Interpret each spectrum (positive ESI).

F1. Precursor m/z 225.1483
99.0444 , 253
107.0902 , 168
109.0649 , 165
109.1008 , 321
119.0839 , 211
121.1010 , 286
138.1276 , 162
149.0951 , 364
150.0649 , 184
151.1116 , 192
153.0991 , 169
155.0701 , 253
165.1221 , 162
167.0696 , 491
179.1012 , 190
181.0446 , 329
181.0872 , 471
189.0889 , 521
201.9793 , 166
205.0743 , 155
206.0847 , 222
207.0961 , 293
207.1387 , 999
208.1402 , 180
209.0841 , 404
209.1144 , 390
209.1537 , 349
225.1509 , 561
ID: Neutral losses: H2O to 207.1387. By mass alone: 121.1010 C9H13+, 109.1008 C8H13+. Formula: undetermined. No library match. It comes off at 2.5 min.

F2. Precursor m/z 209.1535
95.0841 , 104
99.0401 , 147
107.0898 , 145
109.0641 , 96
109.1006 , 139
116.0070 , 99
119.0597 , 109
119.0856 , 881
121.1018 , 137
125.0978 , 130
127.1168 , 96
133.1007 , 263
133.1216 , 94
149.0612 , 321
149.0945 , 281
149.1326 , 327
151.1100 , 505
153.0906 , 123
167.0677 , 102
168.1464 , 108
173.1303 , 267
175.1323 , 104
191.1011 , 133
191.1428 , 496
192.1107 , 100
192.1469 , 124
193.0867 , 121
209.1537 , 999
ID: Composition C13H21O2+; not identified further. It comes off at 2.6 min.

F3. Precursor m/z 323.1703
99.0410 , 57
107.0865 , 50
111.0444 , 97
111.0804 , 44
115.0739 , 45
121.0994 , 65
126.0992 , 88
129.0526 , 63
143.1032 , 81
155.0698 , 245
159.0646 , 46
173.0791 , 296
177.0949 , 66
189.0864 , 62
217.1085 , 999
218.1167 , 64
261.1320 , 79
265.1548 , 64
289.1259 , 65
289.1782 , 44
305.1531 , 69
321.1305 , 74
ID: Composition C14H27O8+; not identified further. This scan alone may not settle the call. It comes off at 2.8 min.

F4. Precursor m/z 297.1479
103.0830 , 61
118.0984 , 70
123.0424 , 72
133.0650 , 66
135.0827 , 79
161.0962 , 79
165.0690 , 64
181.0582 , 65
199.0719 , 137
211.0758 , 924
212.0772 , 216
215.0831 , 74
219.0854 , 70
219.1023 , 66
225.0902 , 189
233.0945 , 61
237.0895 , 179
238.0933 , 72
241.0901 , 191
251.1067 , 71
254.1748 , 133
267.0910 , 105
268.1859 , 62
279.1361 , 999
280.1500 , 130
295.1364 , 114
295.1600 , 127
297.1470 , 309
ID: Ion C19H21O3+, likely [M+H]+ of C19H20O3; structure open. It comes off at 2.9 min.
Chance of each structure for C19H22O4 [M+H-H2O]+: Oc1ccc2cc1-c1cc(ccc1O)CCC(O)CC(O)CC2 10% | other 90%
Peak formulas, by exact mass: 297.1470 C19H21O3+ (precursor) | 279.1361 C19H19O2+ | 251.1067 C17H15O2+ | 237.0895 C16H13O2+ | 233.0945 C17H13O+ | 225.0902 C15H13O2+ | 219.1023 C13H15O3+ | 211.0758 C14H11O2+ | 165.0690 C13H9+ | 161.0962 C11H13O+ | 133.0650 C9H9O+

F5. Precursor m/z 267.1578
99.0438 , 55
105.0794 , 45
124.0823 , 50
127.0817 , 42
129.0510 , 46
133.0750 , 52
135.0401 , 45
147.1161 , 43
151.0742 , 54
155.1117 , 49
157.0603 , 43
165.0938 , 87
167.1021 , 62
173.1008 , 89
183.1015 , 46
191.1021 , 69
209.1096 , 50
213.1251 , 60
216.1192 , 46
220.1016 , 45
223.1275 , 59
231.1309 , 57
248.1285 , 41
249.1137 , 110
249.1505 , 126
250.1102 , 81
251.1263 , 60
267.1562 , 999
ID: Ion formula probably C15H23O4+. This scan alone may not settle the call. It comes off at 2.5 min.

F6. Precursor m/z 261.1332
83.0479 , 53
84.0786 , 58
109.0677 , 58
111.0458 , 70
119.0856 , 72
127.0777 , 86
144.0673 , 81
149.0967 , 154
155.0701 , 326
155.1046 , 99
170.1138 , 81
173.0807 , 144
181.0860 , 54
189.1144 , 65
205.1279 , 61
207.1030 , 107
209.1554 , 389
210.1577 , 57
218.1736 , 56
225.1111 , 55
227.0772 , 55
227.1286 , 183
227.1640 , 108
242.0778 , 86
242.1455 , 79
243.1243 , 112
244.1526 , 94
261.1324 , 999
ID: Neutral losses: 2 H2O to 225.1111. By mass alone: 149.0967 C10H13O+. Formula: undetermined. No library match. It comes off at 2.6 min.

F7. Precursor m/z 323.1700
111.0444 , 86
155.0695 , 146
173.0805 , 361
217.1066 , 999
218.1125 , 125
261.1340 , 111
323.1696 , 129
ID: Likely bis[2-(2-hydroxyethoxy)ethyl] hexanedioate, O=C(CCCCC(=O)OCCOCCO)OCCOCCO (C14H26O8, [M+H]+). Class: Fatty Acyls. It comes off at 2.8 min.
Chance of each structure for C14H26O8 [M+H]+: bis[2-(2-hydroxyethoxy)ethyl] hexanedioate, O=C(CCCCC(=O)OCCOCCO)OCCOCCO 73% | other 27%
Peak formulas, by exact mass: 323.1696 C14H27O8+ (precursor) | 261.1340 C12H21O6+ (piece *CCOC(=O)CCCCC(=O)OCCOCCO) | 217.1066 C10H17O5+ (piece *C(=O)CCCCC(=O)OCCOCCO) | 173.0805 C8H13O4+ | 155.0695 C8H11O3+ | 111.0444 C6H7O2+

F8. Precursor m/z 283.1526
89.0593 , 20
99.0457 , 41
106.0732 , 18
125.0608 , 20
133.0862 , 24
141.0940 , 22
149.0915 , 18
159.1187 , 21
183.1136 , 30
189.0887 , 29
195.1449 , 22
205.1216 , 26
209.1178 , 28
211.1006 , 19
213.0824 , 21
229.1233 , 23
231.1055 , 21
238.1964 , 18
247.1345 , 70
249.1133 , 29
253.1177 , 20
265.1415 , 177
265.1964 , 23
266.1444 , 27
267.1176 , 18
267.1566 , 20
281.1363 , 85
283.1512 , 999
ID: Ion formula probably C15H23O5+. It comes off at 2.5 min.

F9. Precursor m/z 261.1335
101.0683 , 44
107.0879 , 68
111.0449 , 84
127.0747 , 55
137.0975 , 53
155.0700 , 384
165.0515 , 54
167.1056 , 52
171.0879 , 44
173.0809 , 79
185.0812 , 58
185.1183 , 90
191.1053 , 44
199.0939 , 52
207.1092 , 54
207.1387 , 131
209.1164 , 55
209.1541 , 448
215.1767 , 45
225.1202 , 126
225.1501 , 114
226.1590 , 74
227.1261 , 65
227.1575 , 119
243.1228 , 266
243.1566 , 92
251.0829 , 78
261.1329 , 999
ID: Neutral losses: H2O to 243.1228. By mass alone: 111.0449 C6H7O2+. Formula: undetermined. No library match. It comes off at 2.5 min.

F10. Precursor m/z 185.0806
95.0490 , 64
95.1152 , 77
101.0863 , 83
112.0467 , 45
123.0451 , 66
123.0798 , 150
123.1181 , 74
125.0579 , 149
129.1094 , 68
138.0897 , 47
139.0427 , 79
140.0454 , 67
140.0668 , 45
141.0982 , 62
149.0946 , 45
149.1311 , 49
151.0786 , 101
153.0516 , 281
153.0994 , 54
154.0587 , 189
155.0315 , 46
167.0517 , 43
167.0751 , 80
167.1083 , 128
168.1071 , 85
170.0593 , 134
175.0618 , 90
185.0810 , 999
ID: Ion C9H13O4+, likely [M+H]+ of C9H12O4; structure open. It comes off at 2.4 min.

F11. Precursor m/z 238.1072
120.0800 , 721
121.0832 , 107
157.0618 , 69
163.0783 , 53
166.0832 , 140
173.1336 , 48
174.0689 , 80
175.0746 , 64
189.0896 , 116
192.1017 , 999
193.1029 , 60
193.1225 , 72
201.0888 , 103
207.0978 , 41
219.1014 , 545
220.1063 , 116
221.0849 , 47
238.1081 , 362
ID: Tentatively N-lactoyl-phenylalanine, CC(O)C(=O)NC(Cc1ccccc1)C(=O)O or a related isomer (C12H15NO4, [M+H]+). This scan alone may not settle the call. It comes off at 2.9 min.
Chance of each structure for C12H15NO4 [M+H]+: N-lactoyl-phenylalanine, CC(O)C(=O)NC(Cc1ccccc1)C(=O)O 19% | 2-[(2-methoxyacetyl)amino]-3-phenylpropanoic acid, COCC(=O)NC(Cc1ccccc1)C(=O)O 3% | other 78%
Peak formulas, by exact mass: 238.1081 C12H16NO4+ (precursor) | 192.1017 C11H14NO2+ | 175.0746 C11H11O2+ | 120.0800 C8H10N+

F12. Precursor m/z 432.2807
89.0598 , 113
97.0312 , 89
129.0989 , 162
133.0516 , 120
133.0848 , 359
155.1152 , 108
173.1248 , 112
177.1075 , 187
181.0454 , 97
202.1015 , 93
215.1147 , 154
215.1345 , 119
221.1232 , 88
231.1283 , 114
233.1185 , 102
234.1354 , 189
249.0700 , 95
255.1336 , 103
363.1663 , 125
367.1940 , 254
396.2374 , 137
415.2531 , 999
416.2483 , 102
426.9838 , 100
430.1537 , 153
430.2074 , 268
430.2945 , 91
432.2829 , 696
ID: Likely Nonaethylene glycol, OCCOCCOCCOCCOCCOCCOCCOCCOCCO (C18H38O10, [M+NH4]+). This scan alone may not settle the call. It comes off at 2.7 min.
Chance of each structure for C18H38O10 [M+NH4]+: Nonaethylene glycol, OCCOCCOCCOCCOCCOCCOCCOCCOCCO 79% | other 21%
Peak formulas, by exact mass: 432.2829 C18H42NO10+ (precursor) | 416.2483 C17H38NO10+ | 415.2531 C18H39O10+ | 233.1185 C14H17O3+ | 133.0848 C6H13O3+ (piece *CCOCCOCCO) | 89.0598 C4H9O2+ (piece *CCOCCO)

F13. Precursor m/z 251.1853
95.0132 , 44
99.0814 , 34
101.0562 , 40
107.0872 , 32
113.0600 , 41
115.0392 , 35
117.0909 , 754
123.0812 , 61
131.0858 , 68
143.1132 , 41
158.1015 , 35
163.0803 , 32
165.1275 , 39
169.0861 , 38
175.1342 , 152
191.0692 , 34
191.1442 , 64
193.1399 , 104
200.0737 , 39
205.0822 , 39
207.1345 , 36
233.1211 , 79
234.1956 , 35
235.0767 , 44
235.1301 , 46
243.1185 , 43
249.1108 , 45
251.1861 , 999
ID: Ion formula probably C12H27O5+. It comes off at 2.9 min.
Chance of each structure for C12H26O5 [M+H]+: Tetrapropylene glycol, CC(O)COC(C)COC(C)COC(C)CO 9% | CC(O)COC(C)COCC(C)OCC(C)O 3% | other 88%
Peak formulas, by exact mass: 251.1861 C12H27O5+ (precursor) | 165.1275 C11H17O+ | 131.0858 C10H11+ | 123.0812 C8H11O+ | 117.0909 C6H13O2+ | 115.0392 C5H7O3+ | 113.0600 C6H9O2+ | 99.0814 C6H11O+

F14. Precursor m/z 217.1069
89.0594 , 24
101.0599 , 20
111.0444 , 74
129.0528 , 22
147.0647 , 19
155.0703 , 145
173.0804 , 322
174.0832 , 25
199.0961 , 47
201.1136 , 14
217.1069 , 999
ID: Composition C10H17O5+; not identified further. This scan alone may not settle the call. It comes off at 2.7 min.
Peak formulas, by exact mass: 217.1069 C10H17O5+ (precursor) | 199.0961 C10H15O4+ | 173.0804 C8H13O4+ | 155.0703 C8H11O3+ | 147.0647 C6H11O4+ | 111.0444 C6H7O2+ | 101.0599 C5H9O2+ | 89.0594 C4H9O2+

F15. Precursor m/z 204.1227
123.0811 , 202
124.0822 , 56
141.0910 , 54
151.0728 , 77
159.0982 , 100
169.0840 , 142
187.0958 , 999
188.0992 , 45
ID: Ion C9H18NO4+, likely [M+NH4]+ of C9H14O4; structure open. This scan alone may not settle the call. It comes off at 2.5 min.
Chance of each structure for C9H14O4 [M+NH4]+: 5-(2-Methylpropyl)tetrahydro-2-oxo-3-furancarboxylic acid, CC(C)CC1CC(C(=O)O)C(=O)O1 11% | 5-Butyltetrahydro-2-oxo-3-furancarboxylic acid, CCCCC1CC(C(=O)O)C(=O)O1 4% | 3-(Carboxymethyl)-2,2-dimethylcyclobutanecarboxylic acid, CC1(C)C(CC(=O)O)CC1C(=O)O 3% | 4-butyl-5-oxooxolane-2-carboxylic acid, CCCCC1CC(C(=O)O)OC1=O 3% | other 79%
Peak formulas, by exact mass: 187.0958 C9H15O4+ | 141.0910 C8H13O2+ | 123.0811 C8H11O+

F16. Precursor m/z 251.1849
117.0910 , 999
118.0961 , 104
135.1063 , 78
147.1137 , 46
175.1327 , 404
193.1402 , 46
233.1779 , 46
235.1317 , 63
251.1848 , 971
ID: Ranked ion formulas (unconfirmed): C12H27O5+, score 0.65. The first would be C12H26O5 as [M+H]+. If C12H27O5+: main product ions: 175.1327 C9H19O3+, 117.0910 C6H13O2+. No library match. It comes off at 2.9 min.

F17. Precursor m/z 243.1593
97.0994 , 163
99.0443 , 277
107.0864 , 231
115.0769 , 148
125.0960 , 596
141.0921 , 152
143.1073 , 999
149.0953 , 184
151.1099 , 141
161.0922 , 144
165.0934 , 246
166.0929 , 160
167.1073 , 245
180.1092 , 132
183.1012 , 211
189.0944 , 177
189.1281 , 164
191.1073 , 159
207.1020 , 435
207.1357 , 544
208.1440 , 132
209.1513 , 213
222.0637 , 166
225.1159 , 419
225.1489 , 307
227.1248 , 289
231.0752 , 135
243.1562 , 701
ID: Neutral losses: H2O to 225.1489, 3 H2O to 189.1281. By mass alone: 143.1073 C8H15O2+, 107.0864 C8H11+. Formula: undetermined. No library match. It comes off at 2.9 min.

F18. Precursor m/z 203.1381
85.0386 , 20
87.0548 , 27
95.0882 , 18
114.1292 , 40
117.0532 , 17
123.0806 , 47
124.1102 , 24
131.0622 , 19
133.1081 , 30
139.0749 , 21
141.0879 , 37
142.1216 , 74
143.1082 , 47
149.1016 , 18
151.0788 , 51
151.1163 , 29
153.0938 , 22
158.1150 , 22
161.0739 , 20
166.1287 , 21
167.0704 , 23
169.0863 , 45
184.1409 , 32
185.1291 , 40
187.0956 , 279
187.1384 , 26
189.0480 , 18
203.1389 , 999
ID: Ion formula probably C9H19N2O3+. This scan alone may not settle the call. It comes off at 2.4 min.

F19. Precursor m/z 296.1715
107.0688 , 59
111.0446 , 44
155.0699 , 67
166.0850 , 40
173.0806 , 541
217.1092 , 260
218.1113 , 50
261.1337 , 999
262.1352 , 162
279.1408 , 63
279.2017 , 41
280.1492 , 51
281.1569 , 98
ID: [M+NH4]+ of C12H22O7; best candidate, uncertain: 6-[2-[2-(2-hydroxyethoxy)ethoxy]ethoxy]-6-oxohexanoic acid, O=C(O)CCCCC(=O)OCCOCCOCCO. This scan alone may not settle the call. It comes off at 2.5 min.
Chance of each structure for C12H22O7 [M+NH4]+: 6-[2-[2-(2-hydroxyethoxy)ethoxy]ethoxy]-6-oxohexanoic acid, O=C(O)CCCCC(=O)OCCOCCOCCO 58% | other 42%
Peak formulas, by exact mass: 261.1337 C12H21O6+ | 166.0850 C9H12NO2+ | 155.0699 C8H11O3+ | 111.0446 C6H7O2+

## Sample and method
Study organism: Homo sapiens
Instrument: maXis
Study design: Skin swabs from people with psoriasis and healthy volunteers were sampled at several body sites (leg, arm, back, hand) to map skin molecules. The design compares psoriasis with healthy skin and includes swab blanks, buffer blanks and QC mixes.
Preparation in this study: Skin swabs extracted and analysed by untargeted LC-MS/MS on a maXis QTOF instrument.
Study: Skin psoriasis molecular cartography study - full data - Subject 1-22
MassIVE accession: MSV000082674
